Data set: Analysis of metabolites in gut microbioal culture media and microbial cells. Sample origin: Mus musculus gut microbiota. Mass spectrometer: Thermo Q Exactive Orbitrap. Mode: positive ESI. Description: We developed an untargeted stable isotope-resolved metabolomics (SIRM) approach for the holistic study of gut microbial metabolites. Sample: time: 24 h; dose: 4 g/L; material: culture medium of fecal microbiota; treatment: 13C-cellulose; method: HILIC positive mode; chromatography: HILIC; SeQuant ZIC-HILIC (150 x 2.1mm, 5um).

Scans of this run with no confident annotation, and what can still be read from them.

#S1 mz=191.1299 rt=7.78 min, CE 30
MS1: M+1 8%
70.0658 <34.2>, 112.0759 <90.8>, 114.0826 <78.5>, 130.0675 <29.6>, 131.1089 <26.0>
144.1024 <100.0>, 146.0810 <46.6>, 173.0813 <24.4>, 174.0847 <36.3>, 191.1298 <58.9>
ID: Precursor loses C2H4O2 to 131.1089. Small ions: 112.0759 C6H10NO+, 70.0658 C4H8N+.

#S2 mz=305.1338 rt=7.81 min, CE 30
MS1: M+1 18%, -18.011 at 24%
70.0659 <66.7> [C4H8N+], 72.0815 <66.7> [C4H10N+], 84.0813 <81.2> [C5H10N+], 86.0970 <63.3> [C5H12N+], 116.0708 <49.1> [C5H10NO2+]
129.1022 <100.0> [C6H13N2O+], 184.0425 <75.0>, 227.1023 <96.9> [C10H15N2O4+ (loss of C2H6O3)], 287.1234 <56.0> [C12H19N2O6+ (loss of H2O)], 305.1347 <60.1> [C12H21N2O7+ precursor]
ID: Ion formula probably C12H21N2O7+. The call may need more than this one scan.
Structure candidates for C12H20N2O7 [M+H]+, most likely first: Deoxyfructosazine, OCC(O)C(O)Cc1cnc(C(O)C(O)C(O)CO)cn1: 7%; OCC(O)C(O)Cc1cncc(C(O)C(O)C(O)CO)n1: 6%; none of these: 87%

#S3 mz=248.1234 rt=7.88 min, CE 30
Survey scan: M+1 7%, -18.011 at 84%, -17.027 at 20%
72.0815 <91.0> [C4H10N+], 86.0969 <60.3> [C5H12N+], 90.0554 <51.2> [C3H8NO2+], 100.1035 <95.4>, 116.0707 <52.9> [C5H10NO2+]
117.1298 <65.0>, 132.0113 <100.0>, 147.0762 <69.2> [C5H11N2O3+], 160.0425 <86.1>, 201.0689 <64.2>
ID: Ion C9H18N3O5+, likely [M+H]+ of C9H17N3O5; structure open. Likely class: Carboxylic acids and derivatives.
Structure candidates for C9H17N3O5 [M+H]+, most likely first: H-thr-gln-oh, CC(O)C(N)C(=O)NC(CCC(N)=O)C(=O)O: 14%; none of these: 86%

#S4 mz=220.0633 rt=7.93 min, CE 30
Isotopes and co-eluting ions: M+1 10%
70.0658 <22.6> [C4H8N+], 72.0815 <22.3> [C4H10N+], 84.0449 <55.4> [C4H6NO+], 90.0554 <49.5> [C3H8NO2+], 116.0708 <21.7> [C5H10NO2+]
156.0476 <42.2> [C7H10NOS+ (loss of CH2O2 + H2O)], 156.0766 <39.1>, 174.0582 <100.0> [C7H12NO2S+ (loss of CH2O2)], 175.0863 <39.0>, 218.1021 <29.4>
ID: Ion formula probably C8H14NO4S+. The call may need more than this one scan.

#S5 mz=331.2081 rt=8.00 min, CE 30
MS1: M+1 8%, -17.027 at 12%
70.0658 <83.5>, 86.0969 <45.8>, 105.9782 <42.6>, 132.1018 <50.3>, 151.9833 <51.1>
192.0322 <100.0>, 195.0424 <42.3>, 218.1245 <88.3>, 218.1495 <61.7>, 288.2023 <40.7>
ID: Precursor loses HNCO to 288.2023. Small ions: 86.0969 C5H12N+, 70.0658 C4H8N+.

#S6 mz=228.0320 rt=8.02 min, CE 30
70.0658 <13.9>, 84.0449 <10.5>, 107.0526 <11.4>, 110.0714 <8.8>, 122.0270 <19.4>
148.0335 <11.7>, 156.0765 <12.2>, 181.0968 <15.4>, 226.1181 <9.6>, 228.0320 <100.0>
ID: Small ions: 84.0449 C4H6NO+, 70.0658 C4H8N+. The spectrum may be mixed.

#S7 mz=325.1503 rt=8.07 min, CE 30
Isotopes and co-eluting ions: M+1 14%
70.0659 <12.4> [C4H8N+], 110.0715 <14.4> [C5H8N3+], 132.0113 <52.0>, 148.0755 <12.5> [C9H10NO+], 164.0817 <24.9> [C8H10N3O+]
166.0610 <100.0> [C7H8N3O2+], 200.0374 <22.8>, 217.9938 <41.1>, 249.0978 <13.1> [C11H13N4O3+ (loss of C3H8O2)], 279.0794 <10.4>
ID: Ion formula probably C14H21N4O5+. Likely class: Carboxylic acids and derivatives.

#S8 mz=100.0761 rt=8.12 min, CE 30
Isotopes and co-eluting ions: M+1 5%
55.0551 <7.7> [C4H7+ (loss of CH3NO)], 56.0503 <11.5> [C3H6N+ (loss of C2H4O)], 58.0660 <14.7> [C3H8N+ (loss of C2H2O)], 58.9958 <47.2>, 67.0424 <8.9>
69.0342 <5.5> [C4H5O+ (loss of CH5N)], 72.0815 <5.1> [C4H10N+ (loss of CO)], 82.0657 <8.0> [C5H8N+ (loss of H2O)], 98.0063 <5.2>, 100.0760 <100.0> [C5H10NO+ precursor]
ID: Ion C5H10NO+, likely [M+H]+ of C5H9NO; structure open.
Structure candidates for C5H11NO2 [M+H-H2O]+, most likely first: 5-aminopentanoate, NCCCCC(=O)O: 11%; none of these: 89%

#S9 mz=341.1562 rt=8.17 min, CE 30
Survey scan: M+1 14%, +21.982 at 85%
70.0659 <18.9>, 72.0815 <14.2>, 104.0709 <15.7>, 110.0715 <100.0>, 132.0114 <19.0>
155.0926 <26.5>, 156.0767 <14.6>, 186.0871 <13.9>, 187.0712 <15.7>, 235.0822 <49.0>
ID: Candidate ion formulas, none certain: C13H21N6O5+ (score 0.20, explains 91%). Small ions: 156.0767 C6H10N3O2+, 155.0926 C6H11N4O+, 110.0715 C5H8N3+, 104.0709 C4H10NO2+, 72.0815 C4H10N+, 70.0659 C4H8N+.

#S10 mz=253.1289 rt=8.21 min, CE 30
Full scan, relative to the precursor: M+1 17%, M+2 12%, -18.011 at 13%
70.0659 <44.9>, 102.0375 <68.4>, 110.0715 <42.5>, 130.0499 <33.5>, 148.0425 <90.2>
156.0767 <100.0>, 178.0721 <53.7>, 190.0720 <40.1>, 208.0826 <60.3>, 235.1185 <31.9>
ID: Ion formula probably C11H17N4O3+. The call may need more than this one scan.

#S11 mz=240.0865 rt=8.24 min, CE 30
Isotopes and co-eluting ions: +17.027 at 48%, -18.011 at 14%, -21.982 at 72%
73.0291 <58.0> [C3H5O2+], 105.0007 <21.5>, 122.9392 <68.6>, 123.0441 <19.2> [C7H7O2+], 148.0755 <31.6> [C9H10NO+ (loss of C2H4O4)]
165.0545 <33.5> [C9H9O3+ (loss of C2H5NO2)], 176.0833 <23.3>, 193.1334 <59.4>, 194.0810 <100.0> [C10H12NO3+ (loss of CH2O2)], 223.0732 <12.9>
ID: [M+H]+ of C11H13NO5; probably 2-(carboxymethylamino)-3-(4-hydroxyphenyl)propanoic acid, O=C(O)CNC(Cc1ccc(O)cc1)C(=O)O or a near isomer. Likely class: Carboxylic acids and derivatives.
Structure candidates for C11H13NO5 [M+H]+, most likely first: 2-(carboxymethylamino)-3-(4-hydroxyphenyl)propanoic acid, O=C(O)CNC(Cc1ccc(O)cc1)C(=O)O: 27%; none of these: 73%

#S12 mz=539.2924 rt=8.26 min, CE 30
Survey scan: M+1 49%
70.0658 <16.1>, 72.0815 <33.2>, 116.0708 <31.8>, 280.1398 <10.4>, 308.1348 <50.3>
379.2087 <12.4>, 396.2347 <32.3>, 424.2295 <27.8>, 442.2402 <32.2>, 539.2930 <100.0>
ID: Small ions: 116.0708 C5H10NO2+, 72.0815 C4H10N+, 70.0658 C4H8N+.

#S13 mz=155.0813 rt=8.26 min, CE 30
70.0659 <13.8> [C4H8N+ (loss of C3H3NO2)], 72.0815 <24.2> [C4H10N+ (loss of C3HNO2)], 85.0766 <20.6> [C4H9N2+ (loss of C3H2O2)], 98.9845 <28.5>, 110.0715 <43.1>
111.0555 <8.9> [C5H7N2O+ (loss of C2H4O)], 127.0502 <21.5> [C5H7N2O2+ (loss of C2H4)], 127.0866 <8.7> [C6H11N2O+ (loss of CO)], 137.0345 <8.5>, 155.0813 <100.0> [C7H11N2O2+ precursor]
ID: Ion formula probably C7H11N2O2+.

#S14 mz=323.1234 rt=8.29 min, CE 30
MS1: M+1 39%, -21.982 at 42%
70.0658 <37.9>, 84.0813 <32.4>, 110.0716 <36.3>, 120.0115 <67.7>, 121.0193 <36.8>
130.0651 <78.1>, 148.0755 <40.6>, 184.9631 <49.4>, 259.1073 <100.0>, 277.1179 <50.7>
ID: Precursor loses CH2O2 to 277.1179, CH2O2 + H2O to 259.1073. Small ions: 130.0651 C9H8N+, 110.0716 C5H8N3+, 84.0813 C5H10N+, 70.0658 C4H8N+.

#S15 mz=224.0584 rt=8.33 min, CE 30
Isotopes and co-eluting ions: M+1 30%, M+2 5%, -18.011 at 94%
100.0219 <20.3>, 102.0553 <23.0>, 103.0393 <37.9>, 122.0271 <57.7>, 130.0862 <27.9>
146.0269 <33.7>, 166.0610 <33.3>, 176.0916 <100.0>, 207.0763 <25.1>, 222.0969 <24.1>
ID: Small ions: 130.0862 C6H12NO2+, 103.0393 C4H7O3+, 102.0553 C4H8NO2+.

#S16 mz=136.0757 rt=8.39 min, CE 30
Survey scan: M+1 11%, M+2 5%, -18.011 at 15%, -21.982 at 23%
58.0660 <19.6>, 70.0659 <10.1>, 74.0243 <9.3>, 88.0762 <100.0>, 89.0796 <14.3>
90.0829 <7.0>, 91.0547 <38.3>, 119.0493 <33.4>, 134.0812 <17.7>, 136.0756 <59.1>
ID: Ion formula probably C8H10NO+. Possibly formed in the source.

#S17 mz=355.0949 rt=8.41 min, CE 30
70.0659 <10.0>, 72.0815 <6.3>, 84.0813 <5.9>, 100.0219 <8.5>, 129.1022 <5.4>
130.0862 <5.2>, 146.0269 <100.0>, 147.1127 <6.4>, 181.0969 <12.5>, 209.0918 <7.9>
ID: Candidate ion formulas, none certain: C15H19N2O6S+ (score 0.44, explains 93%). Small ions: 147.1127 C6H15N2O2+, 130.0862 C6H12NO2+, 129.1022 C6H13N2O+, 84.0813 C5H10N+, 72.0815 C4H10N+, 70.0659 C4H8N+. The spectrum may be mixed.

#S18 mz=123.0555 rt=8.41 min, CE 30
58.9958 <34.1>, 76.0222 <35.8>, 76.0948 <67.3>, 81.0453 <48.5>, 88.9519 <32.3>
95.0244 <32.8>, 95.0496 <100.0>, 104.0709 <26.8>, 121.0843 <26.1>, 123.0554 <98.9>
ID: Ion formula probably C6H7N2O+. The spectrum may be mixed.

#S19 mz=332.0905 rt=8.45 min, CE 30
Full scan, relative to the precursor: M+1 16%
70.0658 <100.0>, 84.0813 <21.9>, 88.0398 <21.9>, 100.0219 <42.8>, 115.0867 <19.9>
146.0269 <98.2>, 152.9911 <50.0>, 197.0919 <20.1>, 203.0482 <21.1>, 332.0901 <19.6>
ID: Precursor loses C5H7NO3 to 203.0482. Small ions: 115.0867 C5H11N2O+, 88.0398 C3H6NO2+, 84.0813 C5H10N+, 70.0658 C4H8N+.

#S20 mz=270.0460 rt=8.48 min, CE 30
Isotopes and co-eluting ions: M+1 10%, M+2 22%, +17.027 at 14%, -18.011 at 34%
74.0066 <24.8> [C2H4NS+], 110.0715 <27.5>, 116.9829 <100.0>, 120.0115 <42.6> [C3H6NO2S+], 162.9880 <53.6> [C5H7O2S2+]
164.0285 <25.5>, 175.9833 <22.4> [C5H6NO2S2+ (loss of C3H10O3)], 180.9986 <85.4> [C5H9O3S2+ (loss of C3H7NO2)], 186.0218 <11.8> [C7H8NO3S+ (loss of CH8O2S)], 221.9886 <17.1> [C6H8NO4S2+ (loss of C2H8O)]
ID: Ion formula probably C8H16NO5S2+.

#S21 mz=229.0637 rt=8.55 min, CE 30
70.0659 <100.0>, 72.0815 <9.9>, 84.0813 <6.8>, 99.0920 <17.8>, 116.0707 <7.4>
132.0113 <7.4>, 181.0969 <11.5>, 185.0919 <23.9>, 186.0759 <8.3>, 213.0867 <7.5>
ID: Small ions: 116.0707 C5H10NO2+, 99.0920 C5H11N2+, 84.0813 C5H10N+, 72.0815 C4H10N+, 70.0659 C4H8N+. The spectrum may be mixed.

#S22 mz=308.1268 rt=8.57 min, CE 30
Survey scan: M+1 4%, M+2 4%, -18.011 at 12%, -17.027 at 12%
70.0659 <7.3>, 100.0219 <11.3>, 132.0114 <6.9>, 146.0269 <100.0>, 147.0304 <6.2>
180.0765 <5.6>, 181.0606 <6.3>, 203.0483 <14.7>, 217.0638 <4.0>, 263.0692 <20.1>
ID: Candidate ion formulas, none certain: C11H22N3O5S+ (score 0.55, explains 79%). If right, neutral C11H21N3O5S, [M+H]+. If C11H22N3O5S+: fragments: 263.0692 C9H15N2O5S+, 203.0483 C7H11N2O3S+, 181.0606 C8H9N2O3+, 180.0765 C8H10N3O2+, 146.0269 C5H8NO2S+, 132.0114 C4H6NO2S+, 100.0219 C4H6NS+, 70.0659 C4H8N+. Precursor loses C2H7N to 263.0692.

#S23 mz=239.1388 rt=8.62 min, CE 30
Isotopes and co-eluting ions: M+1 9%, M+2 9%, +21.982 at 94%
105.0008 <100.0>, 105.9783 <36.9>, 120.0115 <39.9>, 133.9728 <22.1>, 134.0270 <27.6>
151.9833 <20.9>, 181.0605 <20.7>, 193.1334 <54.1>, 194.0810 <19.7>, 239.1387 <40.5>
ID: Ion formula probably C12H19N2O3+. The call may need more than this one scan. Some main peaks are unassigned, so the spectrum may be mixed.

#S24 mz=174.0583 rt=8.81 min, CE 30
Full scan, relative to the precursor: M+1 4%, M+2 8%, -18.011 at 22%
70.0659 <64.8> [C4H8N+], 72.0815 <22.6> [C4H10N+], 88.0398 <51.1> [C3H6NO2+ (loss of C4H6S)], 102.0553 <23.4> [C4H8NO2+ (loss of C3H4S)], 114.0552 <30.2> [C5H8NO2+ (loss of C2H4S)]
128.0529 <60.0> [C6H10NS+ (loss of CH2O2)], 129.9957 <27.3> [C4H4NO2S+ (loss of C3H8)], 130.0499 <26.4>, 156.1382 <42.9>, 174.0583 <100.0> [C7H12NO2S+ precursor]
ID: Ion formula probably C7H12NO2S+. Likely class: Carboxylic acids and derivatives.

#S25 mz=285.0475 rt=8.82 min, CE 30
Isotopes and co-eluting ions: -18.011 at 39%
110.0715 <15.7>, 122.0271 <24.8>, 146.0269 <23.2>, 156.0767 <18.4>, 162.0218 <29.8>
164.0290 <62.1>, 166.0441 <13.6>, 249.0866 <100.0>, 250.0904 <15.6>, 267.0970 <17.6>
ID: No confident match or formula.

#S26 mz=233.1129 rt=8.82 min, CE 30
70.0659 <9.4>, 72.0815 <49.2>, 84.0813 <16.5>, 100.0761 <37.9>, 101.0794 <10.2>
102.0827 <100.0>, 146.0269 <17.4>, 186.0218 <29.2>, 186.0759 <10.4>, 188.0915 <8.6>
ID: Ion formula probably C9H17N2O5+. The spectrum may be mixed.

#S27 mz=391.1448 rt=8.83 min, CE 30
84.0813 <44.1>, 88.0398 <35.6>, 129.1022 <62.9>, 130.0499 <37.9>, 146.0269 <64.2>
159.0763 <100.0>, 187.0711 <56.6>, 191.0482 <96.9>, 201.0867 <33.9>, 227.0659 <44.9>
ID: Small ions: 159.0763 C6H11N2O3+, 130.0499 C5H8NO3+, 129.1022 C6H13N2O+, 88.0398 C3H6NO2+, 84.0813 C5H10N+. The spectrum may be mixed.

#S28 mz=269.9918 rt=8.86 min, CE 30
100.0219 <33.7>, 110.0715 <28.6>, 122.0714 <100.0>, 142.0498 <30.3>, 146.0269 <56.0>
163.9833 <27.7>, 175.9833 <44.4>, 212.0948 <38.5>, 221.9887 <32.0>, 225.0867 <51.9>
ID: Precursor loses CH4S to 221.9887. The spectrum may be mixed.

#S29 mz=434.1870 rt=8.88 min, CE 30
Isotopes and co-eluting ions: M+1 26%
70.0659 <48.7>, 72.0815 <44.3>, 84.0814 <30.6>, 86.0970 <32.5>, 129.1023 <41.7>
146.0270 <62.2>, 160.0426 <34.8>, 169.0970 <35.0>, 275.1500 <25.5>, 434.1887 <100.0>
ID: Small ions: 129.1023 C6H13N2O+, 86.0970 C5H12N+, 84.0814 C5H10N+, 72.0815 C4H10N+, 70.0659 C4H8N+.

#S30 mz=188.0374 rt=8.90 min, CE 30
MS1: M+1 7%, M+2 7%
72.0815 <17.1> [C4H10N+], 84.0450 <14.0> [C4H6NO+], 84.0813 <17.3> [C5H10N+], 129.1023 <24.0>, 130.0863 <19.7>
141.0657 <41.0>, 142.0321 <100.0> [C6H8NOS+ (loss of CH2O2)], 170.0810 <34.8>, 172.0966 <13.3>, 188.0374 <22.9> [C7H10NO3S+ precursor]
ID: Ion C7H10NO3S+, likely [M+H]+ of C7H9NO3S; structure open.

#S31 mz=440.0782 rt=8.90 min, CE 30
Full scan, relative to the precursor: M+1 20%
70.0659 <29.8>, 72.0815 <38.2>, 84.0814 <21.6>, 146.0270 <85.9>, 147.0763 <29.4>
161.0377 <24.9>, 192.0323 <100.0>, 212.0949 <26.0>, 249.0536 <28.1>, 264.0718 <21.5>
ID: Candidate ion formulas, none certain: C14H22N3O9S2+ (score 0.39, explains 93%). Small ions: 147.0763 C5H11N2O3+, 84.0814 C5H10N+, 72.0815 C4H10N+, 70.0659 C4H8N+.

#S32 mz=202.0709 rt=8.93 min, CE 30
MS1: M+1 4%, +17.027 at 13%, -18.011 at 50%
84.0813 <33.5> [C5H10N+], 100.0219 <12.0>, 130.0862 <12.0> [C6H12NO2+ (loss of C2O3)], 140.1069 <44.7>, 142.0498 <64.4> [C6H8NO3+ (loss of C2H4O2)]
156.0112 <100.0>, 156.0653 <20.9> [C7H10NO3+ (loss of CH2O2)], 158.0269 <14.2>, 184.0603 <64.3> [C8H10NO4+ (loss of H2O)], 186.1122 <23.5>
ID: Composition C8H12NO5+; not identified further.
Structure candidates for C8H11NO5 [M+H]+, most likely first: 1-(2-carboxyethyl)-5-oxopyrrolidine-2-carboxylic acid, O=C(O)CCN1C(=O)CCC1C(=O)O: 20%; none of these: 80%

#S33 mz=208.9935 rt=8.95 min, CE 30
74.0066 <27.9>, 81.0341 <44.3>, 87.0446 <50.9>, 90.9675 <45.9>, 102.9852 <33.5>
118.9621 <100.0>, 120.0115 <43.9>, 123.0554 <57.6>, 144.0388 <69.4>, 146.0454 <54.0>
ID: Composition C6H9O4S2+; not identified further. This ion alone may not settle the call. Some main peaks are unassigned, so the spectrum may be mixed. The spectrum may be mixed.

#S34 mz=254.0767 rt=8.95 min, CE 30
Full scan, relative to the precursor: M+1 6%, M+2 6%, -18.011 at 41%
70.0659 <9.3> [C4H8N+], 74.0066 <11.5>, 84.0813 <15.5>, 125.0710 <50.2> [C6H9N2O+], 148.0062 <12.3>
162.0040 <10.0>, 197.0555 <100.0> [C8H9N2O4+ (loss of C2H3NO)], 198.0590 <9.4>, 237.0865 <10.2>, 254.0768 <11.8> [C10H12N3O5+ precursor]
ID: Ion C10H12N3O5+, likely [M+H]+ of C10H11N3O5; structure open. A better scan would help confirm this.
Structure candidates for C10H11N3O5 [M+H]+, most likely first: O=C(O)CNC(=O)c1c(O)nc2n(c1=O)CCC2 (in silico): 11%; none of these: 89%
